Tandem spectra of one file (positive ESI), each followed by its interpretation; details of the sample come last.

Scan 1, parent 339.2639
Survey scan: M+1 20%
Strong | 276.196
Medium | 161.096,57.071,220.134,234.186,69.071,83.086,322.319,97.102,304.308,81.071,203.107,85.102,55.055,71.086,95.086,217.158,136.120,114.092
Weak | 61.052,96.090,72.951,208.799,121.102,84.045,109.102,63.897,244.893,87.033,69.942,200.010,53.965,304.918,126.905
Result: Low-mass fragments fit 121.102 C9H13+, 114.092 C6H12NO+, 109.102 C8H13+, 97.102 C7H13+, 95.086 C7H11+, 85.102 C6H13+, 83.086 C6H11+, 81.071 C6H9+, 71.086 C5H11+. Formula: undetermined. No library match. Retention 802 s. Collision energy 35.

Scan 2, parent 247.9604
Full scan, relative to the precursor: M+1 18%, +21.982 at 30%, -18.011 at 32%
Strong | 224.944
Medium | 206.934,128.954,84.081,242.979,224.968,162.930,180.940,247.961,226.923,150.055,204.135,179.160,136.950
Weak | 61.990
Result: Likely inorganic or metal-containing ion. Retention 792 s. Collision energy 35.

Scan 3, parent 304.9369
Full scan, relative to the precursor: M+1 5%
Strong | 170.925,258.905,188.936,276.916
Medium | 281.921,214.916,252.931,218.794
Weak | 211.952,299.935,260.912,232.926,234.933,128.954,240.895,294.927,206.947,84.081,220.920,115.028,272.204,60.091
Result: Likely inorganic or metal-containing ion. Retention 792 s. Collision energy 35.

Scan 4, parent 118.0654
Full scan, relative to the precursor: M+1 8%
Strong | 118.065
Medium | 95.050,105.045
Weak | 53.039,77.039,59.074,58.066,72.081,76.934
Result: Best ion formula, uncertain: C8H8N+. Retention 797 s. Collision energy 35.

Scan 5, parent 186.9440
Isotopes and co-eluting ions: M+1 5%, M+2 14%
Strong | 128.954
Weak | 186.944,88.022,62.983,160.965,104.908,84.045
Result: Likely inorganic or metal-containing ion. Retention 790 s. Collision energy 35.

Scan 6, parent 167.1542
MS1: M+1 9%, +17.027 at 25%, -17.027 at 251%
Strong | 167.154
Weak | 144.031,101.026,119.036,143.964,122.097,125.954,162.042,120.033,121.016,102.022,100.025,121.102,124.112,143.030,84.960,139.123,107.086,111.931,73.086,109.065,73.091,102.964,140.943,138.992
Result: Ion formula C10H19N2+; adduct and structure open. This ion alone may not settle the call. Retention 793 s. Collision energy 35.

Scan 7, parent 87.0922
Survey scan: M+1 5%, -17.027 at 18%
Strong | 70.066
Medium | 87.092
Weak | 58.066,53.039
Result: Ion C4H11N2+, likely [M+H]+ of C4H10N2; structure open. Retention 799 s. Collision energy 35.
Ranked candidates for C4H10N2 [M+H]+: 2-methylprop-1-ene-1,1-diamine, CC(C)=C(N)N (0.11) | 1-imino-2-methylpropan-2-amine, CC(C)(N)C=N (0.04) | but-3-ene-1,1-diamine, C=CCC(N)N (0.04) | 2-(methylideneamino)propan-2-amine, C=NC(C)(C)N (0.04) | pyrrolidin-3-amine, NC1CCNC1 (0.03) | other (0.74)
Assigned peaks: m/z 87.092 precursor | m/z 70.066 C4H8N+ loss of NH3

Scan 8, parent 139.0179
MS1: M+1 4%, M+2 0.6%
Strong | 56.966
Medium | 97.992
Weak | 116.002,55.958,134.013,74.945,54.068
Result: Reads as calcium adduct ion (CaC4H7N2O+). A better scan would help confirm this. Retention 798 s. Collision energy 35.

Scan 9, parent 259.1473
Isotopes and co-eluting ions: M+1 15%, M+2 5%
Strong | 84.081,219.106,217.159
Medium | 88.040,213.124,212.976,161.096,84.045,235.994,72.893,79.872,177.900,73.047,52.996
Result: Low-mass fragments fit 88.040 C3H6NO2+, 84.081 C5H10N+, 84.045 C4H6NO+. Formula: undetermined. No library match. Retention 789 s. Collision energy 35.

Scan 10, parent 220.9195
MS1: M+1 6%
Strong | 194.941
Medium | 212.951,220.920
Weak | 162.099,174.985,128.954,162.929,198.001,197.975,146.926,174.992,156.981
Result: Likely inorganic or metal-containing ion. Retention 789 s. Collision energy 35.

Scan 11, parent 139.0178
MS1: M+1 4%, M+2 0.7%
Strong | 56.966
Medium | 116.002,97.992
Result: Reads as calcium adduct ion (CaC4H7N2O+). A better scan would help confirm this. Retention 787 s. Collision energy 35.

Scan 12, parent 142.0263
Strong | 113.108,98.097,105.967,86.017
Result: Ion formula C4H9KNO2+; adduct and structure open. This ion alone may not settle the call. Some main peaks are unassigned, so the spectrum may be mixed. The spectrum may be mixed. Retention 801 s. Collision energy 35.

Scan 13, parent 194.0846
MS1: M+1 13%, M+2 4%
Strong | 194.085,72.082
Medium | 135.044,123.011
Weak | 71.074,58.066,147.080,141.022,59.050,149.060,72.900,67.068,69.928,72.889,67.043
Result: Best ion formula, uncertain: C7H16NO3S+. Retention 799 s. Collision energy 35.
Assigned peaks: m/z 194.085 precursor | m/z 123.011 C3H7O3S+ loss of C4H9N | m/z 72.082 C4H10N+ | m/z 58.066 C3H8N+

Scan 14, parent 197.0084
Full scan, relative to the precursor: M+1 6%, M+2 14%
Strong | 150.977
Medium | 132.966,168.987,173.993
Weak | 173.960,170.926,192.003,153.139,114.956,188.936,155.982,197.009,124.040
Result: Likely inorganic or metal-containing ion. Retention 793 s. Collision energy 35.

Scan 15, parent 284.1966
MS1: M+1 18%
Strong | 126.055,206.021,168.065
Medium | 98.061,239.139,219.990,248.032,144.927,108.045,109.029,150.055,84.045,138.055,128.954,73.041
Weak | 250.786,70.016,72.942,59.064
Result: Losses from the precursor: C2H7N to 239.139. Low-mass fragments fit 138.055 C7H8NO2+, 126.055 C6H8NO2+, 109.029 C6H5O2+, 108.045 C6H6NO+, 98.061 C5H8NO+, 84.045 C4H6NO+. Formula: undetermined. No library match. Retention 790 s. Collision energy 35.

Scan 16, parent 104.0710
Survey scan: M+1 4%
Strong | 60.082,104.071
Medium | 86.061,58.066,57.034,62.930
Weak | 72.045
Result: Likely 3-aminoisobutanoic acid, CC(CN)C(=O)O (C4H9NO2, [M+H]+). Likely class: Carboxylic acids and derivatives. Retention 793 s. Collision energy 35.
Ranked candidates for C4H9NO2 [M+H]+: 3-aminoisobutanoic acid, CC(CN)C(=O)O (0.72) | other (0.28)
Assigned peaks: m/z 104.071 precursor | m/z 86.061 C4H8NO+ loss of H2O | m/z 72.045 C3H6NO+ loss of CH4O | m/z 60.082 C3H10N+ loss of CO2 | m/z 58.066 C3H8N+ loss of CH2O2 | m/z 57.034 C3H5O+ loss of CH5NO

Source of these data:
Instrument: Q Exactive
Study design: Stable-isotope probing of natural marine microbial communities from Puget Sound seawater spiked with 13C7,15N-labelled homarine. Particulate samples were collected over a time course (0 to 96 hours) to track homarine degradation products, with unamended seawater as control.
Sample: time: 24 hours; material: marine particulate matter on filter; setting: Puget Sound seawater, 8 m depth, summer; dose: 90 nM; method: HILIC positive mode DDA; latitude and longitude as deposited: 48.15 N, 123.01 W; treatment: 13C7,15N-labelled homarine
Study: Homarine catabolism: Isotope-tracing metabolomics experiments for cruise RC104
